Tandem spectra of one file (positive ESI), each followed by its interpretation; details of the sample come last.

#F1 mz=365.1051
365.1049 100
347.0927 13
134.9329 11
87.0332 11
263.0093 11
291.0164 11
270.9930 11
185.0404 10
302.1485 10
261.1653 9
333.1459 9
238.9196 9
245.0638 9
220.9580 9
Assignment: Best ion formula, uncertain: C12H22NaO11+. This scan alone may not settle the call. RT 0.3 min.

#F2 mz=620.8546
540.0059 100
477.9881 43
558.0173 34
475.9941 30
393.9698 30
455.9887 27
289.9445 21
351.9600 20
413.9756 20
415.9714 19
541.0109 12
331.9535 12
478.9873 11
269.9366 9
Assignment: Reads as inorganic or metal-containing ion. (p = 0.80). RT 0.7 min.

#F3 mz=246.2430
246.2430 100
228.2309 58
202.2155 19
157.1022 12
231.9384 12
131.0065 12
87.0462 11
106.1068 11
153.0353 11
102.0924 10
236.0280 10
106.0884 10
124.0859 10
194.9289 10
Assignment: Best ion formula, uncertain: C14H32NO2+. RT 4.6 min.

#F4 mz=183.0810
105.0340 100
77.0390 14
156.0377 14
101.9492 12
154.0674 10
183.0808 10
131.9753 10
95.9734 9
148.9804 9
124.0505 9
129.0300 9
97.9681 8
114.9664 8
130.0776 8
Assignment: Tentatively Benzophenone, O=C(c1ccccc1)c1ccccc1 (C13H10O, [M+H]+). (p = 0.56). RT 5.8 min.
Assigned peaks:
  77.0390 = C6H5+
  105.0340 = C7H5O+
Ranked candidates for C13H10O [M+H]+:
  Benzophenone, O=C(c1ccccc1)c1ccccc1 56%
  something else 44%

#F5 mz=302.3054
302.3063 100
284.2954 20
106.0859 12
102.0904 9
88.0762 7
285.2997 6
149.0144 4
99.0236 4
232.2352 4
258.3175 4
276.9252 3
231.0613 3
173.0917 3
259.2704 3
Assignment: The ion is C18H40NO2+. RT 5.9 min.

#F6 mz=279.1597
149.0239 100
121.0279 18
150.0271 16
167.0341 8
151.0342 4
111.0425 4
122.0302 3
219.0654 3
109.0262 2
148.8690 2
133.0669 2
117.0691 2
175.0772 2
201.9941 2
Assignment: C16H23O4+; most likely C16H22O4 as [M+H]+. No structure assigned. This scan alone may not settle the call. (p = 0.81). RT 7.1 min.
Assigned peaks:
  121.0279 = C7H5O2+
  149.0239 = C8H5O3+
  167.0341 = C8H7O4+
Ranked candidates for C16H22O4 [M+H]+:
  Diisobutyl phthalate, CC(C)COC(=O)c1ccccc1C(=O)OCC(C)C 9%
  MEHP, CCCCC(CC)COC(=O)c1ccccc1C(=O)O 4%
  something else 87%

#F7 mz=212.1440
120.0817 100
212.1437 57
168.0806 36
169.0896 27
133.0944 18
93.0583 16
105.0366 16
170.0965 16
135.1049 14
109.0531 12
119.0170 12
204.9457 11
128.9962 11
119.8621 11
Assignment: C15H18N+; most likely C15H17N as [M+H]+. No structure assigned. (p = 0.81). RT 7.2 min.
Assigned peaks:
  120.0817 = C8H10N+
  168.0806 = C12H10N+
  170.0965 = C12H12N+
  212.1437 = C15H18N+ (precursor)
Ranked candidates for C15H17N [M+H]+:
  N-phenyl-4-propan-2-ylaniline, CC(C)c1ccc(Nc2ccccc2)cc1 25%
  something else 75%

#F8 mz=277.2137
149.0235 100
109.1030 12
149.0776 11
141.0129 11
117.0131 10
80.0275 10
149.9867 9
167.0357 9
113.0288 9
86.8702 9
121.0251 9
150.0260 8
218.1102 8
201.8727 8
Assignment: Best ion formula, uncertain: C18H29O2+. This scan alone may not settle the call. Much of the strong signal is not assigned to this ion. RT 7.3 min.

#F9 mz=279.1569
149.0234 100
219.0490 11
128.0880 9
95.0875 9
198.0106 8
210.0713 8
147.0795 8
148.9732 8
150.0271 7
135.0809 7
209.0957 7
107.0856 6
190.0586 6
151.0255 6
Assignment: C16H23O4+; most likely C16H22O4 as [M+H]+. No structure assigned. This scan alone may not settle the call. (p = 0.82). RT 8.0 min.
Assigned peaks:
  107.0856 = C8H11+
  135.0809 = C9H11O+
  147.0795 = C10H11O+
  149.0234 = C8H5O3+
  209.0957 = C15H13O+
Ranked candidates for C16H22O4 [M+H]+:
  Octyl hydrogen phthalate, CCCCCCCCOC(=O)c1ccccc1C(=O)O 5%
  Diisobutyl phthalate, CC(C)COC(=O)c1ccccc1C(=O)OCC(C)C 4%
  Dibutyl phthalate, CCCCOC(=O)c1ccccc1C(=O)OCCCC 3%
  something else 88%

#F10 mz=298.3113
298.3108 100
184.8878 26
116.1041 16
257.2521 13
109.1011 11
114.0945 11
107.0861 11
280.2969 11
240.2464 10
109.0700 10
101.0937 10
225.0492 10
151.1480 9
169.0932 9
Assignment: Best ion formula, uncertain: C19H40NO+. RT 9.0 min.

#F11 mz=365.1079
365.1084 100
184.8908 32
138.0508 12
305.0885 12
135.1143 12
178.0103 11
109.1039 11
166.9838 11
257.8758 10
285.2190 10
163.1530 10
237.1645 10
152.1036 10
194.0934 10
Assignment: Precursor loses C2H4O2 to 305.0885. RT 9.5 min.

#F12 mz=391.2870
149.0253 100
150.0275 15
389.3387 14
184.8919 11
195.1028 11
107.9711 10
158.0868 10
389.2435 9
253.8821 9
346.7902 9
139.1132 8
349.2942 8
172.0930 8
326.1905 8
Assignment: C24H39O4+; most likely C24H38O4 as [M+H]+. No structure assigned. This scan alone may not settle the call. (p = 0.84). RT 9.5 min.
Assigned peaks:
  139.1132 = C9H15O+
  149.0253 = C8H5O3+
  195.1028 = C11H15O3+

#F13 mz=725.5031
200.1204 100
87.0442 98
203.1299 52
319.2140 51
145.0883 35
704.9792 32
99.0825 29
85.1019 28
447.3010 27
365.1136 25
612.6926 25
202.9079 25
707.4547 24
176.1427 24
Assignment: Low-mass fragments fit 87.0442 C4H7O2+, 85.1019 C6H13+. RT 9.6 min.

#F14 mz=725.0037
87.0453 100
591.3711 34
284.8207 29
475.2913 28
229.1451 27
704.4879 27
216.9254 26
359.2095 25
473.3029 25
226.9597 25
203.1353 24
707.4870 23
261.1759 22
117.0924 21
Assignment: Low-mass fragments fit 87.0453 C4H7O2+. RT 9.6 min.

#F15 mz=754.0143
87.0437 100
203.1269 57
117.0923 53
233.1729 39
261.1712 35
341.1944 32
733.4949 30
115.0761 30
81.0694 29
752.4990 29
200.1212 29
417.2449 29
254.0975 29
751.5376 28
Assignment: Low-mass fragments fit 87.0437 C4H7O2+. RT 9.8 min.

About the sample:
MS platform: maXis
Run type: blank
Method: RPLC positive mode, maXis impact HD
Dataset: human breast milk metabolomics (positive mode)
